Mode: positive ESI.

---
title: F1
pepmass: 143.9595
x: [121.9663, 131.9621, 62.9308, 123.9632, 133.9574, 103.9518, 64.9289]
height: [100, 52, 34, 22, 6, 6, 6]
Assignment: Reads as inorganic or metal-containing ion. Eluted at 11.9 min.

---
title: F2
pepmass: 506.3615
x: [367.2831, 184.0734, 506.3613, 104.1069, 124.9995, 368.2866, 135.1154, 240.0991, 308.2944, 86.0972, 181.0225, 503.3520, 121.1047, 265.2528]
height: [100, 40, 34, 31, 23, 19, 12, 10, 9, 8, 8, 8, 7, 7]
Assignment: Ion formula C26H53NO6P+; adduct and structure open. Eluted at 7.4 min.

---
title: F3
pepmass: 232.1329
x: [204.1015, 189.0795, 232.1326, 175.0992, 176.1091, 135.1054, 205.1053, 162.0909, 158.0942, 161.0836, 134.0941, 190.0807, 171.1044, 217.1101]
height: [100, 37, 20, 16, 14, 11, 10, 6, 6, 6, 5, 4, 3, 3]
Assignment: Ion C14H18NO2+, likely [M+H]+ of C14H17NO2; structure open. Eluted at 5.2 min.
Possible structures for C14H17NO2 [M+H]+ (probability): 6-ethoxy-2,2,4-trimethylquinolin-8-one, CCOC1=CC(=O)C2=NC(C)(C)C=C(C)C2=C1: 17%; none of these: 83%
Peak formulas, by exact mass: 232.1326 C14H18NO2+ precursor; 204.1015 C12H14NO2+ (C2H4 lost); 189.0795 C11H11NO2+•; 175.0992 C11H13NO+•; 162.0909 C10H12NO+ (C4H6O lost)

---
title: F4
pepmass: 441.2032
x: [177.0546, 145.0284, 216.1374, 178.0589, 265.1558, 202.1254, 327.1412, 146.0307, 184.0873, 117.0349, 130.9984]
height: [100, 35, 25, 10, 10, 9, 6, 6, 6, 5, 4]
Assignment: [M+H]+ of C24H28N2O6; best candidate, uncertain: Diferuloyl putrescine, COc1cc(C=CC(=O)NCCCCNC(=O)C=Cc2ccc(O)c(OC)c2)ccc1O. Eluted at 4.6 min.
Possible structures for C24H28N2O6 [M+H]+ (probability): Diferuloyl putrescine, COc1cc(C=CC(=O)NCCCCNC(=O)C=Cc2ccc(O)c(OC)c2)ccc1O: 53%; COc1cc(C=CC(=O)N(CCCCN)C(=O)C=Cc2ccc(O)c(OC)c2)ccc1O: 16%; COc1cc(C=CC(=O)C(N)CCC(N)C(=O)C=Cc2ccc(O)c(OC)c2)ccc1O: 4%; COc1cc(C=CC(=O)NCCC(O)CCNC(=O)C=Cc2ccc(O)cc2)ccc1O: 4%; none of these: 23%
Peak formulas, by exact mass: 265.1558 C14H21N2O3+; 177.0546 C10H9O3+; 145.0284 C9H5O2+; 130.9984 C4H3O5+

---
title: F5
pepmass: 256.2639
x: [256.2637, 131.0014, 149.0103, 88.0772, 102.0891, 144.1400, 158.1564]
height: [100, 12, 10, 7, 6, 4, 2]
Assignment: Ion formula C16H34NO+; adduct and structure open. A better scan would help confirm this. Eluted at 8.3 min.

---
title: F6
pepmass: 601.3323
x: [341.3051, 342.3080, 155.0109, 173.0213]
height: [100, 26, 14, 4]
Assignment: Likely the lipid LPI 18:0 (C27H53O12P, [M+H]+). Eluted at 7.4 min.
Peak formulas, by exact mass: 341.3051 C21H41O3+; 155.0109 C3H8O5P+

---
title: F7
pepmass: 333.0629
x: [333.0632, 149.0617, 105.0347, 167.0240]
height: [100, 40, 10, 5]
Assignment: Likely Sulfadimethoxine, COc1cc(NS(=O)(=O)c2ccc(N)cc2)nc(OC)n1 (C12H14N4O4S, [M+Na]+). Likely class: Benzene and substituted derivatives. This ion alone may not settle the call. Eluted at 4.4 min.

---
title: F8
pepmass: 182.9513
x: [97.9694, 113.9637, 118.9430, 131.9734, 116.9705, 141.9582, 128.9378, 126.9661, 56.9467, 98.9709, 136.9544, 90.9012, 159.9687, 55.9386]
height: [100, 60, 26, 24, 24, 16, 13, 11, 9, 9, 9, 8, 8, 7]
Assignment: Reads as inorganic or metal-containing ion. Eluted at 13.5 min.

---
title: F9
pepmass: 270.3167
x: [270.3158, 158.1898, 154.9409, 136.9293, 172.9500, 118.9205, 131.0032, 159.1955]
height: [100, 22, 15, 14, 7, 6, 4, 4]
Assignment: Ion C18H40N+, likely [M]+ of C18H40N; structure open. Eluted at 6.7 min.

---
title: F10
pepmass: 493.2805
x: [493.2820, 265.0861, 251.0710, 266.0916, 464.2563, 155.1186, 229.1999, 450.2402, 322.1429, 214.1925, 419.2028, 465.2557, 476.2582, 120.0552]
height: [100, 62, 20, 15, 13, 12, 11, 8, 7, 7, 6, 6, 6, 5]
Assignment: [M+H]+ of C28H36N4O4; a weak lead is O=C1C2c3cc(ccc3OC2c2ccc(O)cc2)C2CC(O)=NCCCN1CCCCNCCCN2 or something close to it. Eluted at 3.5 min.
Possible structures for C28H36N4O4 [M+H]+ (probability): O=C1C2c3cc(ccc3OC2c2ccc(O)cc2)C2CC(O)=NCCCN1CCCCNCCCN2: 35%; O=C1CC2NCCCNCCCCN(CCCN1)C(=O)C=Cc1ccc(O)c(c1)Oc1ccc2cc1: 12%; O=C1CC2NCCCNCCCCN(CCCN1)C(=O)C1c3c(cccc32)OC1c1ccc(O)cc1: 11%; O=C1CC2NCCCCNCCCN(CCCN1)C(=O)C1c3cc2ccc3OC1c1ccc(O)cc1: 6%; none of these: 36%
Peak formulas, by exact mass: 493.2820 C28H37N4O4+ precursor; 464.2563 C27H34N3O4+ (CH3N lost); 450.2402 C26H32N3O4+ (C2H5N lost); 265.0861 C17H13O3+; 251.0710 C16H11O3+; 155.1186 C8H15N2O+; 120.0552 C6H6N3+

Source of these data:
Source given for the study: food metagenome
Mass spectrometer: maXis
Preparation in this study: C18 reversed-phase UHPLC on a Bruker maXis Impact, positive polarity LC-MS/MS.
Sample: material: beef (meat mid region of END CUT 2); method: maXis Impact C18 RP-UHPLC positive mode; setting: food
Project: GFOP CMI workshop test data
Repository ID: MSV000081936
